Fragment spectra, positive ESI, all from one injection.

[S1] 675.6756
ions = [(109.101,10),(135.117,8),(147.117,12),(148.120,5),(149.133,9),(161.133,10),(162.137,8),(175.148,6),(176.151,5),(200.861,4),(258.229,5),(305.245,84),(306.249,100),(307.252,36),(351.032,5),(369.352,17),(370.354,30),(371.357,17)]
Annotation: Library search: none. No formula scored well. By mass alone: 161.133 C12H17+, 149.133 C11H17+, 147.117 C11H15+, 135.117 C10H15+, 109.101 C8H13+. tR 1723 s.

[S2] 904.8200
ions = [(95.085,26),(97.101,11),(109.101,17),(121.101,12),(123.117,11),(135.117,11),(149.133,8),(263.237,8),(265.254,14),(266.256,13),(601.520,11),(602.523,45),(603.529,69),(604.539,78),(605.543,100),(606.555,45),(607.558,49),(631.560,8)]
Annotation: The ion is C57H108NO6+. What was isolated is the M+2 isotope of that ion. tR 1683 s.

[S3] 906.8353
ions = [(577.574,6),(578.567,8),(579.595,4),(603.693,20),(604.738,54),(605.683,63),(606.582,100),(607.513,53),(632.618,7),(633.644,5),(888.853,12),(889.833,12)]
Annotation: The ion is C57H110NO6+. Likely class: Glycerolipids. What was isolated is the M+2 isotope of that ion. tR 1701 s.

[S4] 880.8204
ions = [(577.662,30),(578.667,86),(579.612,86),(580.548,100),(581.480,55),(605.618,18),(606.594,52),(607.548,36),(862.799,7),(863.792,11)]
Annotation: Ion formula probably C55H108NO6+. What was isolated is the M+2 isotope of that ion. tR 1701 s.

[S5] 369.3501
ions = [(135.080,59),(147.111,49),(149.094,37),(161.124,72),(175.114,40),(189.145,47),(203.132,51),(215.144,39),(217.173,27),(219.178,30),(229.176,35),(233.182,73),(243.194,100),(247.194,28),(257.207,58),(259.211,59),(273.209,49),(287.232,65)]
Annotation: The ion is C27H45+. A better scan would help confirm this. Some main peaks are unassigned, so the spectrum may be mixed. tR 1706 s.

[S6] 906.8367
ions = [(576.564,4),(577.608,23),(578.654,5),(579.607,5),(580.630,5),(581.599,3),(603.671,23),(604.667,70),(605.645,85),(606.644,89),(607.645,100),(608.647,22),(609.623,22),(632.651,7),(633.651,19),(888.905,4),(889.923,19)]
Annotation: Ion formula probably C57H110NO6+. What was isolated is the M+2 isotope of that ion. tR 1711 s.

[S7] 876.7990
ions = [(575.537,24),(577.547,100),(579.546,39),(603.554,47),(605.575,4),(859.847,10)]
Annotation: Ion formula probably C55H106NO6+. tR 1689 s.

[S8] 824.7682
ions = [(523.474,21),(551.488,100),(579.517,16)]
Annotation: The ion is C51H102NO6+. tR 1679 s.

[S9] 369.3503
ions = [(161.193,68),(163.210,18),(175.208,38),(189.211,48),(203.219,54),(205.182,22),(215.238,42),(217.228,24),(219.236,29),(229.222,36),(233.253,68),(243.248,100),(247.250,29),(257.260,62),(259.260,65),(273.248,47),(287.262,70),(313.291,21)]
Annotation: Ion formula probably C27H45+. A better scan would help confirm this. Some main peaks are unassigned, so the spectrum may be mixed. tR 1687 s.

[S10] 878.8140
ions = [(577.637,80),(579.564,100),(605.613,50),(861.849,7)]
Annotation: Ion formula probably C55H108NO6+. A better scan would help confirm this. tR 1709 s.

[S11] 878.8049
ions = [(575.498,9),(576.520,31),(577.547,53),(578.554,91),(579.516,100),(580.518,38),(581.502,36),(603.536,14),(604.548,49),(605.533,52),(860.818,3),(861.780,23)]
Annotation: Ion formula probably C55H106NO6+. What was isolated is the M+2 isotope of that ion. tR 1683 s.

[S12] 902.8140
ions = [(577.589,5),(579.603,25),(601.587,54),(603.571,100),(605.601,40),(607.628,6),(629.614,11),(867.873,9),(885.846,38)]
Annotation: Ion formula probably C57H108NO6+. tR 1690 s.

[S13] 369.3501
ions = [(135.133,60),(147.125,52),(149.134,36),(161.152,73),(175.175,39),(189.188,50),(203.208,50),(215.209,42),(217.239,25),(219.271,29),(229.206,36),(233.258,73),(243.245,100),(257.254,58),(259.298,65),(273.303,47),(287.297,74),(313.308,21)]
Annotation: Ion formula probably C27H45+. A better scan would help confirm this. Some main peaks are unassigned, so the spectrum may be mixed. tR 1696 s.

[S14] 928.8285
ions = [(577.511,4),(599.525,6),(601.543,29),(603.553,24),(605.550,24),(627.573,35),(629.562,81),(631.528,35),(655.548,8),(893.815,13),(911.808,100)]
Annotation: Ion formula probably C59H110NO6+. A better scan would help confirm this. tR 1681 s.
Assigned peaks: m/z 599.525 C36H71O6+; m/z 603.553 C36H75O6+; m/z 605.550 C39H73O4+; m/z 627.573 C42H75O3+; m/z 631.528 C40H71O5+; m/z 893.815 C59H107NO4+•; m/z 911.808 C59H107O6+ loss of NH3

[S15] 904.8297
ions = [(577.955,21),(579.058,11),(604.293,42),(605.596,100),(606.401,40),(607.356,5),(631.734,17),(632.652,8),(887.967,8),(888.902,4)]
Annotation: Ion formula probably C57H110NO6+. tR 1697 s.

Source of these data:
Source: Homo sapiens
MS platform: LTQ Velos ETD
Run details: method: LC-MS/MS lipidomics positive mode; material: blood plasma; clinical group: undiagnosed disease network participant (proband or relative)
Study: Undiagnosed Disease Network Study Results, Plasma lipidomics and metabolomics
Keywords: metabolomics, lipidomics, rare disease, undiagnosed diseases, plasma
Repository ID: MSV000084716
